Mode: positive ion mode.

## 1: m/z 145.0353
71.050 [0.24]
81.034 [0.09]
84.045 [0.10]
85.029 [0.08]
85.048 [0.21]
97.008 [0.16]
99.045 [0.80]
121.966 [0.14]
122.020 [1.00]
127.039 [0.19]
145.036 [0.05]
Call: No formula scored well. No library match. Retention 8.1 min.

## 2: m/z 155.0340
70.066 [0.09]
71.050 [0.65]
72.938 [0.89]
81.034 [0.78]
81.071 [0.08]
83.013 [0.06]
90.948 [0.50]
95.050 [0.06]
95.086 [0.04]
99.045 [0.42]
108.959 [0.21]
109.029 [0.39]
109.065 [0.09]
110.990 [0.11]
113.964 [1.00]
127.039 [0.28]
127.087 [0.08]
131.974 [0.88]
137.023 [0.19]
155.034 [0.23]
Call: Ion formula C7H7O4+; adduct and structure open. A better scan would help confirm this. Retention 8.1 min.

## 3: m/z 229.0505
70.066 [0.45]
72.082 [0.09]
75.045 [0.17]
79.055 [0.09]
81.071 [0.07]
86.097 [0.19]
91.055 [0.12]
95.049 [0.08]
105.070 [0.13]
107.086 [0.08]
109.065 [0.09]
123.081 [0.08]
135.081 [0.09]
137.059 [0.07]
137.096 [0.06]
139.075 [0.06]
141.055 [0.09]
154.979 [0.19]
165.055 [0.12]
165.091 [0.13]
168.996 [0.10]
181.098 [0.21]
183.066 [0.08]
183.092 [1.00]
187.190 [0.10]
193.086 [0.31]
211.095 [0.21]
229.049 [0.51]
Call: Fragments with one fitting formula: 91.055 C7H7+, 75.045 C3H7O2+, 72.082 C4H10N+, 70.066 C4H8N+. No formula scored well. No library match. Retention 8.2 min.

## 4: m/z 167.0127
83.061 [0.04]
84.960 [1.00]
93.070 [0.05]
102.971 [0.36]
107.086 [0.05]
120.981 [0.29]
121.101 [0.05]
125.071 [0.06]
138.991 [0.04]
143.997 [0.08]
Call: Likely inorganic or metal-containing ion. Retention 8.2 min.

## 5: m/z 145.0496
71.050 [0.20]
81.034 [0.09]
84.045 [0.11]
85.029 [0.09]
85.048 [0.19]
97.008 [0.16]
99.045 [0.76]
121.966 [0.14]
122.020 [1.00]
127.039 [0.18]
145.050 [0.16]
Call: Ion formula C6H9O4+; adduct and structure open. A better scan would help confirm this. Retention 8.3 min.

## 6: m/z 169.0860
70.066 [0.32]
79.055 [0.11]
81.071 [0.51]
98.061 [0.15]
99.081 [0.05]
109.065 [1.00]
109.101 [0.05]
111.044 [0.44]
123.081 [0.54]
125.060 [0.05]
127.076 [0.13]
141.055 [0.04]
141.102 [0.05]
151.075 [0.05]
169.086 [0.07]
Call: Losses from the precursor: C2H2O to 127.076, CH2O2 to 123.081, C2H4O2 to 109.065. Fragments with one fitting formula: 127.076 C7H11O2+, 123.081 C8H11O+, 111.044 C6H7O2+, 109.065 C7H9O+, 99.081 C6H11O+, 98.061 C5H8NO+, 81.071 C6H9+, 79.055 C6H7+. No formula scored well. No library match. Retention 8.3 min.

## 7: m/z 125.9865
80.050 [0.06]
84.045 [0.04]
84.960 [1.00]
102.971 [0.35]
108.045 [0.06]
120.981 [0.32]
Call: Probably not a sample metabolite as such: calcium adduct ion, CaC3H4NO2+. Retention 8.4 min.

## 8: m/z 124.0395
72.010 [0.01]
79.019 [0.01] [C5H3O+ loss of CH3NO]
80.017 [0.02]
80.050 [0.08] [C5H6N+ loss of CO2]
81.015 [0.06]
82.074 [0.01]
83.050 [0.01]
83.061 [0.02]
89.022 [0.01]
90.020 [0.03]
96.045 [0.10] [C5H6NO+ loss of CO]
96.053 [0.02]
96.081 [0.01]
96.090 [0.01]
101.026 [0.01]
106.041 [0.01]
107.061 [0.02]
112.040 [0.01]
119.036 [0.01]
124.040 [1.00] [precursor]
Call: Ion C6H6NO2+, likely [M+H]+ of C6H5NO2; structure open. Retention 8.4 min.
Candidates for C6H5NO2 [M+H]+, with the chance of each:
  nicotinic acid, O=C(O)c1cccnc1: 0.18
  Isonicotinic acid, O=C(O)c1ccncc1: 0.06
  not listed: 0.76

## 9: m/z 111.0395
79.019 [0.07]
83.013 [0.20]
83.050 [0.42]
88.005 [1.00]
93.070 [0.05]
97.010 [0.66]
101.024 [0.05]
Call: No formula scored well. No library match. Retention 8.4 min.

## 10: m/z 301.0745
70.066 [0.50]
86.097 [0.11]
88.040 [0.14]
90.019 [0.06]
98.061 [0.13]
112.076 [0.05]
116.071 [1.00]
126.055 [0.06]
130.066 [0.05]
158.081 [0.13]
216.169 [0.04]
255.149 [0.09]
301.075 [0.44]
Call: Fragments with one fitting formula: 130.066 C9H8N+, 98.061 C5H8NO+, 88.040 C3H6NO2+, 86.097 C5H12N+. No formula scored well. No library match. Retention 8.4 min.

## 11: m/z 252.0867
86.097 [0.39]
98.061 [0.18] [C5H8NO+]
120.081 [0.06] [C8H10N+]
128.071 [0.22] [C6H10NO2+]
146.060 [0.05] [C9H8NO+]
147.044 [0.06] [C9H7O2+]
156.066 [0.15] [C7H10NO3+ loss of C5H4O2]
164.071 [0.32] [C9H10NO2+ loss of C3H4O3]
174.055 [0.04] [C10H8NO2+ loss of C2H6O3]
192.066 [1.00] [C10H10NO3+ loss of C2H4O2]
206.082 [0.04] [C11H12NO3+ loss of CH2O2]
211.144 [0.48]
224.093 [0.04] [C11H14NO4+ loss of CO]
234.077 [0.06] [C12H12NO4+ loss of H2O]
252.087 [0.39] [precursor]
Call: Ion C12H14NO5+, likely [M+H]+ of C12H13NO5; structure open. Retention 8.4 min.
Candidates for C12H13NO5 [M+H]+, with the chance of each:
  COC(=O)C1CCC(=O)N1CC(=O)c1ccco1: 0.31
  not listed: 0.69

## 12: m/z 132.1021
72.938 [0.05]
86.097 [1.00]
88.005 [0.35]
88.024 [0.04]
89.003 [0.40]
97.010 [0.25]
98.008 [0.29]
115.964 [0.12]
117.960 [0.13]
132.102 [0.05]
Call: Ion C6H14NO2+, likely [M+H]+ of C6H13NO2; structure open. Much of the strong signal is not assigned to this ion. Retention 8.4 min.

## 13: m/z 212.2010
70.066 [0.73] [C4H8N+]
71.069 [0.35]
72.045 [0.11] [C3H6NO+]
83.086 [0.26] [C6H11+]
86.097 [0.81] [C5H12N+]
87.100 [0.67]
91.055 [0.10] [C7H7+]
97.102 [0.38] [C7H13+]
98.061 [0.38] [C5H8NO+]
99.064 [0.29]
101.060 [0.11]
115.095 [0.11]
125.023 [0.09]
138.091 [0.17]
139.132 [0.17]
149.133 [0.17] [C11H17+ loss of C2H9NO]
156.158 [0.11]
166.051 [0.10]
166.086 [0.10]
166.098 [0.11]
167.143 [0.09] [C11H19O+ loss of C2H7N]
170.154 [0.16] [C10H20NO+ loss of C3H6]
170.190 [1.00] [C11H24N+ loss of C2H2O]
171.113 [0.14]
184.098 [0.12]
184.153 [0.28]
194.094 [0.42]
212.201 [0.50] [precursor]
Call: Ion C13H26NO+, likely [M+H]+ of C13H25NO; structure open. Retention 8.4 min.
Candidates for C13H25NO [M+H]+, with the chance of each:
  N-undec-10-enylacetamide, C=CCCCCCCCCCNC(C)=O: 0.30
  not listed: 0.70

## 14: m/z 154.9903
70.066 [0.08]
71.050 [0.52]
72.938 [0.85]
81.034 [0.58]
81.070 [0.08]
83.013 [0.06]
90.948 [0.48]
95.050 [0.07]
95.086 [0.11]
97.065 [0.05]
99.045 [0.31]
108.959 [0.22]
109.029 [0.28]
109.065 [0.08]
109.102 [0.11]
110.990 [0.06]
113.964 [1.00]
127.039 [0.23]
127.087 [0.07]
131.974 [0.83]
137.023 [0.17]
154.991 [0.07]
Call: Likely inorganic or metal-containing ion. A better scan would help confirm this. Retention 8.4 min.

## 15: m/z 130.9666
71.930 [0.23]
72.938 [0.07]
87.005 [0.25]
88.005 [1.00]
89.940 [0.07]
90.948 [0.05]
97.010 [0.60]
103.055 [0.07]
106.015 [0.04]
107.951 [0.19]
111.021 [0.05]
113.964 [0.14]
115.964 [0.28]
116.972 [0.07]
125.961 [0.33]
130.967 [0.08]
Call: Probably not a sample metabolite as such: iron adduct ion, FeC2H5NO2+. A better scan would help confirm this. Retention 8.4 min.

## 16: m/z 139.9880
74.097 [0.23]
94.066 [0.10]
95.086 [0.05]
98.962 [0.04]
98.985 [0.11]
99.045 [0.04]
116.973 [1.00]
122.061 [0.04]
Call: Likely inorganic or metal-containing ion. Retention 8.5 min.

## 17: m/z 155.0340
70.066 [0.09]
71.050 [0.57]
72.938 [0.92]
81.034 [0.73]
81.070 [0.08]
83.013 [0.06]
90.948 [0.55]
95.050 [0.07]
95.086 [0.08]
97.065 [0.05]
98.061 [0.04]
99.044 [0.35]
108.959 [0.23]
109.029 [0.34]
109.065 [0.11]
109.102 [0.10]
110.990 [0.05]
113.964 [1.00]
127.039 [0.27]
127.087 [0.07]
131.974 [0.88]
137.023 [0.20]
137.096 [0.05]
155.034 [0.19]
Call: Ion formula C7H7O4+; adduct and structure open. A better scan would help confirm this. Much of the strong signal is not assigned to this ion. Retention 8.5 min.

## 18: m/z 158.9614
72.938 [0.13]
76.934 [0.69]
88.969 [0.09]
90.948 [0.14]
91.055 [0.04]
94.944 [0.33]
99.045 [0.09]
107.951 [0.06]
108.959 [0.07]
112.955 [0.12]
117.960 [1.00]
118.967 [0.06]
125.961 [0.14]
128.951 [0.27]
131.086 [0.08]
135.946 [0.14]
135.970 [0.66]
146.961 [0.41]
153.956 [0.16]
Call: Likely inorganic or metal-containing ion. Retention 8.5 min.

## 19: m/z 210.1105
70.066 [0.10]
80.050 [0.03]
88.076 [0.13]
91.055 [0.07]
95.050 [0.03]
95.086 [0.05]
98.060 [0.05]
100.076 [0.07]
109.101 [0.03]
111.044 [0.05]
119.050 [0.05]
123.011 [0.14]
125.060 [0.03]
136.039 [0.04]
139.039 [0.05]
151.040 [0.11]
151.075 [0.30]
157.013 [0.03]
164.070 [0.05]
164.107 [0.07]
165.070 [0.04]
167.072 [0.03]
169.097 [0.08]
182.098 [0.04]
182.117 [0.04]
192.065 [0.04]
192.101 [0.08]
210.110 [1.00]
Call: Losses from the precursor: H2O to 192.101, CO to 182.117, C2H6O to 164.070. Fragments with one fitting formula: 139.039 C7H7O3+, 109.101 C8H13+, 100.076 C5H10NO+, 98.060 C5H8NO+, 95.086 C7H11+, 88.076 C4H10NO+. No formula scored well. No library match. Retention 8.5 min.

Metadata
Acquired on: Q Exactive
Run details: run type: blank
Study: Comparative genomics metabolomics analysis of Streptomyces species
